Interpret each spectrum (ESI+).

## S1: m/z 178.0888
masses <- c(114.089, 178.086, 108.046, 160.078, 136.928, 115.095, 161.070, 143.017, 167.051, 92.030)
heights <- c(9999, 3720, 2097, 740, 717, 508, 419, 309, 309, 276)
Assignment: Ion formula C7H16NO2S+; adduct and structure open. This scan alone may not settle the call. Much of the strong signal is not assigned to this ion. tR 49 s.

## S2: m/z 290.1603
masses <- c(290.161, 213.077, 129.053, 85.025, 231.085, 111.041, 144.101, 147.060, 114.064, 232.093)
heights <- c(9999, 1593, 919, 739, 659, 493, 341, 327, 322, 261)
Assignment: Precursor loses C3H9N to 231.085, C6H10O4 to 144.101. Low-mass fragments fit 144.101 C7H14NO2+. tR 50 s.

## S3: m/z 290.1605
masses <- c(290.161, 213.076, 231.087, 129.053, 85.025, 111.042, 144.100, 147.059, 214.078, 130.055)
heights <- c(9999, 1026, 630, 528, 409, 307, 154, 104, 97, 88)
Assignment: Precursor loses C6H10O4 to 144.100. tR 50 s.

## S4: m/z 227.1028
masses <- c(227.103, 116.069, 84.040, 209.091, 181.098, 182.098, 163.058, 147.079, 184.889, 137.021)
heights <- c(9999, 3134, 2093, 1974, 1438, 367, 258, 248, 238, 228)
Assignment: Precursor loses H2O to 209.091. Low-mass fragments fit 116.069 C5H10NO2+. tR 51 s.

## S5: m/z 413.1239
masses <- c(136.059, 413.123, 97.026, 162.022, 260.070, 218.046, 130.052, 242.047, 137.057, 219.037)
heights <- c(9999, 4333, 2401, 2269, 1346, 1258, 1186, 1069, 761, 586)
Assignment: Ion formula probably C15H21N6O6S+. Confidence 0.56. tR 51 s.
Fragment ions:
  m/z 413.123 precursor
  m/z 242.047 C10H12NO4S+ loss of C5H9N5O2
  m/z 218.046 C8H12NO4S+ loss of C7H9N5O2
  m/z 136.059 C4H10NO4+
  m/z 130.052 C8H6N2+•

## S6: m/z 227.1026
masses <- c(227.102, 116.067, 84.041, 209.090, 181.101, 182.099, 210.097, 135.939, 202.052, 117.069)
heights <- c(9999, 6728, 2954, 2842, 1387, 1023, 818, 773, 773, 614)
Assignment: Ion formula C10H15N2O4+; adduct and structure open. This scan alone may not settle the call. tR 51 s.

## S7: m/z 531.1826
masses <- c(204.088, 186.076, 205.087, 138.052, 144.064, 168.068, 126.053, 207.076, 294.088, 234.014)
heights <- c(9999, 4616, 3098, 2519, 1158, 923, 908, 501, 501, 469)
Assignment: Ion formula probably C22H31N2O13+. Confidence 0.55. tR 51 s.
Fragment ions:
  m/z 205.087 C15H11N+•
  m/z 204.088 C11H12N2O2+•
  m/z 186.076 C8H12NO4+
  m/z 144.064 C6H10NO3+

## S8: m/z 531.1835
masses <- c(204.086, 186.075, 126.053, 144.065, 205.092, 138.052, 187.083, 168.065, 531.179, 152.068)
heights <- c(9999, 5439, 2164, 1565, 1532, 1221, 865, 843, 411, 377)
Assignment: Ion formula probably C22H31N2O13+. Confidence 0.53. tR 52 s.
Fragment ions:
  m/z 531.179 precursor
  m/z 204.086 C8H14NO5+
  m/z 186.075 C8H12NO4+
  m/z 168.065 C8H10NO3+
  m/z 144.065 C6H10NO3+

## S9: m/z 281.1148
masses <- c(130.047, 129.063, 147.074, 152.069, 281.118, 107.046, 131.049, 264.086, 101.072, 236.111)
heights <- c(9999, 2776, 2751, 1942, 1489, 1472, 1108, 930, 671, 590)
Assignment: Ion formula probably C13H17N2O5+. This scan alone may not settle the call. Much of the strong signal is not assigned to this ion. tR 53 s.

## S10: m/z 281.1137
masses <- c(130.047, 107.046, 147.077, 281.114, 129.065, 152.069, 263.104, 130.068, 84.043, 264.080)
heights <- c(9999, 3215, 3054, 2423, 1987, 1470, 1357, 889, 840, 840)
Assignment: Ion formula C13H17N2O5+; adduct and structure open. This scan alone may not settle the call. tR 55 s.

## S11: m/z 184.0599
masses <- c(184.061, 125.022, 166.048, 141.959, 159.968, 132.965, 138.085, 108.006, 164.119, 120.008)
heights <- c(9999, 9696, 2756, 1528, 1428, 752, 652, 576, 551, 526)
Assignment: Precursor loses H2O to 166.048. Formula candidates: C8H10NO4+ (33% of fragment height). If right, neutral C8H9NO4, [M+H]+. If C8H10NO4+: fragments: 166.048 C8H8NO3+, 125.022 C6H5O3+. tR 55 s.

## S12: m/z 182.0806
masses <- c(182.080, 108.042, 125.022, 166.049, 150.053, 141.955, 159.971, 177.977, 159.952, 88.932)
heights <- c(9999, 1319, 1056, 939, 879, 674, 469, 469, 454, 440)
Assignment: Precursor loses CH4O to 150.053. Low-mass fragments fit 125.022 C6H5O3+. tR 57 s.

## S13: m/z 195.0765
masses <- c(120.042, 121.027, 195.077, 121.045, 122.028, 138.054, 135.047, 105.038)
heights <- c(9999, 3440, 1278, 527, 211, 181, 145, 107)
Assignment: Ion formula C9H11N2O3+; adduct and structure open. This scan alone may not settle the call. Much of the strong signal is not assigned to this ion. tR 58 s.

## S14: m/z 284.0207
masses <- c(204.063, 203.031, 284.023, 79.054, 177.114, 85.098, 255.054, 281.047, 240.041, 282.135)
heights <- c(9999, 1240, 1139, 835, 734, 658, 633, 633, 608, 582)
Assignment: Precursor loses SO3 to 204.063. Low-mass fragments fit 79.054 C6H7+. tR 58 s.

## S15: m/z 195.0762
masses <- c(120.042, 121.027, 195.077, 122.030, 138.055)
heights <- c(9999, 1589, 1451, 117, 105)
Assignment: Ion formula C9H11N2O3+; adduct and structure open. This scan alone may not settle the call. Much of the strong signal is not assigned to this ion. tR 60 s.

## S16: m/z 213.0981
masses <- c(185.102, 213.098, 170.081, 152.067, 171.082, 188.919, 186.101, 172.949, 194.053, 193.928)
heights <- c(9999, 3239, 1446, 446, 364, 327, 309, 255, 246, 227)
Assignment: Tentatively CN(C=O)c1c(N)n(C)c(=O)n(C)c1=O (C8H12N4O3, [M+H]+). Likely class: Diazines. This scan alone may not settle the call. Confidence 0.67. tR 62 s.
Fragment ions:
  m/z 213.098 precursor
  m/z 185.102 C7H13N4O2+ loss of CO
Candidates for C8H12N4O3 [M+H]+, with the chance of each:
  0.67 CN(C=O)c1c(N)n(C)c(=O)n(C)c1=O
  0.33 none of these

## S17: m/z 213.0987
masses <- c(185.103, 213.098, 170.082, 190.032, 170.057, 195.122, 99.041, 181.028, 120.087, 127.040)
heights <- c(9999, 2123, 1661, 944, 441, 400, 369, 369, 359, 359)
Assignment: Ion formula probably C8H13N4O3+. This scan alone may not settle the call. tR 63 s.

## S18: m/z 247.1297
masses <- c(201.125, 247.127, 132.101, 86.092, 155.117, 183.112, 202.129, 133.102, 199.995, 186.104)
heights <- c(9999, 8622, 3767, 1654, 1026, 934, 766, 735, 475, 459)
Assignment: Ion formula C10H19N2O5+; adduct and structure open. This scan alone may not settle the call. tR 63 s.

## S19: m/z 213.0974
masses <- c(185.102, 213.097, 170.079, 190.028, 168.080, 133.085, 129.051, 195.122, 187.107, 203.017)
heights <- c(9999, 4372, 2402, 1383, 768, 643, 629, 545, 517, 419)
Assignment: Tentatively CN(C=O)c1c(N)n(C)c(=O)n(C)c1=O (C8H12N4O3, [M+H]+). Likely class: Diazines. This scan alone may not settle the call. Confidence 0.66. tR 64 s.
Fragment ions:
  m/z 213.097 precursor
  m/z 185.102 C7H13N4O2+ loss of CO
  m/z 170.079 C6H10N4O2+•
Candidates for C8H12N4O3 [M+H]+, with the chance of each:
  0.66 CN(C=O)c1c(N)n(C)c(=O)n(C)c1=O
  0.34 none of these

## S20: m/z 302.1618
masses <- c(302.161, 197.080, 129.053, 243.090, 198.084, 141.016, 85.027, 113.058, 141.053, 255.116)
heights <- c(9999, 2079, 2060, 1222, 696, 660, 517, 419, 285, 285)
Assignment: Low-mass fragments fit 85.027 C4H5O2+. tR 65 s.

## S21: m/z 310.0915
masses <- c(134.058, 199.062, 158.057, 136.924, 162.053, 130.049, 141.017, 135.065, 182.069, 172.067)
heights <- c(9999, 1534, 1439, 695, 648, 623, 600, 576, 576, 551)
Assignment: Ion formula probably C14H16NO7+. tR 68 s.

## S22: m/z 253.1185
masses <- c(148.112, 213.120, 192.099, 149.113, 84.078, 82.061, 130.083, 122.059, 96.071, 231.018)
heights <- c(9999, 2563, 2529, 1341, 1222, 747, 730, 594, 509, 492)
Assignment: C12H17N2O4+; most likely C12H16N2O4 as [M+H]+. No structure assigned. This scan alone may not settle the call. Confidence 0.72. tR 69 s.
Fragment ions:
  m/z 148.112 C10H14N+ loss of C2H3NO4
  m/z 122.059 C7H8NO+ loss of C5H9NO3

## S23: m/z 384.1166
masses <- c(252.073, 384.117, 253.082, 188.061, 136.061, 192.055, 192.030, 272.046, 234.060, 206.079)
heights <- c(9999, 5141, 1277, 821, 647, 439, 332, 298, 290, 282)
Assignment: Precursor loses C5H8O4 to 252.073. Low-mass fragments fit 136.061 C5H6N5+. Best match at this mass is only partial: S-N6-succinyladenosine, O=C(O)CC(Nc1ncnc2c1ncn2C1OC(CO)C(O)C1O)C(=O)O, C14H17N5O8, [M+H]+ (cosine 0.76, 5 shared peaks). tR 70 s.

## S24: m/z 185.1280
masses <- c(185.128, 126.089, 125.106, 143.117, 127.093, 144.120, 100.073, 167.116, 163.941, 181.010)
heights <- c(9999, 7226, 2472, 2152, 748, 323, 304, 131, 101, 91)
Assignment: [M+H]+ of C9H16N2O2, probably N-[3-(2-oxopyrrolidin-1-yl)propyl]acetamide, CC(=O)NCCCN1CCCC1=O. This scan alone may not settle the call. Confidence 0.72. tR 72 s.
Fragment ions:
  m/z 185.128 precursor
  m/z 143.117 C7H15N2O+ loss of C2H2O
  m/z 126.089 C7H12NO+ (*CCCN1CCCC1=O)
  m/z 125.106 C7H13N2+ loss of C2H4O2
Candidates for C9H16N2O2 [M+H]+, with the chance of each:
  0.72 N-[3-(2-oxopyrrolidin-1-yl)propyl]acetamide, CC(=O)NCCCN1CCCC1=O
  0.28 none of these

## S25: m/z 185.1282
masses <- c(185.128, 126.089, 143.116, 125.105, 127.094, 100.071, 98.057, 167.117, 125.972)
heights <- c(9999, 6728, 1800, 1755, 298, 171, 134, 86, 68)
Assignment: Ion formula probably C9H17N2O2+. This scan alone may not settle the call. Confidence 0.89. tR 73 s.
Fragment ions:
  m/z 185.128 precursor
  m/z 143.116 C7H15N2O+ loss of C2H2O
  m/z 126.089 C7H12NO+ loss of C2H5NO
Candidates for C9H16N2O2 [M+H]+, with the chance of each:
  0.37 N-[3-(2-oxopyrrolidin-1-yl)propyl]acetamide, CC(=O)NCCCN1CCCC1=O
  0.63 none of these

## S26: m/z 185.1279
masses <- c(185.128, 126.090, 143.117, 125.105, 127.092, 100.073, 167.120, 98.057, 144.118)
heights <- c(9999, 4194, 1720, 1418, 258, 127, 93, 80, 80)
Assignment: [M+H]+ of C9H16N2O2, probably N-[3-(2-oxopyrrolidin-1-yl)propyl]acetamide, CC(=O)NCCCN1CCCC1=O. Likely class: Pyrrolidines. Confidence 0.77. tR 75 s.
Fragment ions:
  m/z 185.128 precursor
  m/z 143.117 C7H15N2O+ loss of C2H2O
  m/z 126.090 C7H12NO+ (*CCCN1CCCC1=O)
Candidates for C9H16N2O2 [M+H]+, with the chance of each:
  0.77 N-[3-(2-oxopyrrolidin-1-yl)propyl]acetamide, CC(=O)NCCCN1CCCC1=O
  0.23 none of these

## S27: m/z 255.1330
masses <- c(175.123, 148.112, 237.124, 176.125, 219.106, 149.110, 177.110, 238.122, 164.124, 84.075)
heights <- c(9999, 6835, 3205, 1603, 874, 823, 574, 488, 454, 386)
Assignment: Ion formula C12H19N2O4+; adduct and structure open. This scan alone may not settle the call. tR 76 s.

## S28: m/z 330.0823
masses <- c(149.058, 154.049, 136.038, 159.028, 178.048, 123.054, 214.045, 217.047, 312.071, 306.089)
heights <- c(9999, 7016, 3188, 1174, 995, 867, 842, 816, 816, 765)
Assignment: Ion formula probably C13H16NO9+. Confidence 0.78. tR 76 s.
Fragment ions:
  m/z 178.048 C9H8NO3+ loss of C4H8O6
  m/z 159.028 C6H7O5+ loss of C7H9NO4
  m/z 154.049 C7H8NO3+ loss of C6H8O6
  m/z 149.058 C9H9O2+ loss of C4H7NO7
  m/z 136.038 C7H6NO2+ loss of C6H10O7
Candidates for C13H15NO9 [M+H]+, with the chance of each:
  0.10 Nc1ccc(C(=O)O)c(OC2OC(C(=O)O)C(O)C(O)C2O)c1
  0.90 none of these

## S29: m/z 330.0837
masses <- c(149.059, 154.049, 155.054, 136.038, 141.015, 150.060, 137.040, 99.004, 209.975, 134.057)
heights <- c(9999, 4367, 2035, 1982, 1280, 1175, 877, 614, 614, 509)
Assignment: Ion formula probably C13H16NO9+. This scan alone may not settle the call. Confidence 0.76. tR 77 s.
Fragment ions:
  m/z 154.049 C7H8NO3+ loss of C6H8O6
  m/z 149.059 C9H9O2+ loss of C4H7NO7
  m/z 136.038 C7H6NO2+ loss of C6H10O7

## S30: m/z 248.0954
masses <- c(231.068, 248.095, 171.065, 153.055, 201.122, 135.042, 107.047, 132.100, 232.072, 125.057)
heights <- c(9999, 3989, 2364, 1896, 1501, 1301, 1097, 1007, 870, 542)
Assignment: Ion formula probably C10H18NO4S+. This scan alone may not settle the call. tR 82 s.

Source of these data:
Species: Homo sapiens
Mass spectrometer: maXis
Clinical group: healthy
Material: urine
Dataset: DrugMetabolism
Tags: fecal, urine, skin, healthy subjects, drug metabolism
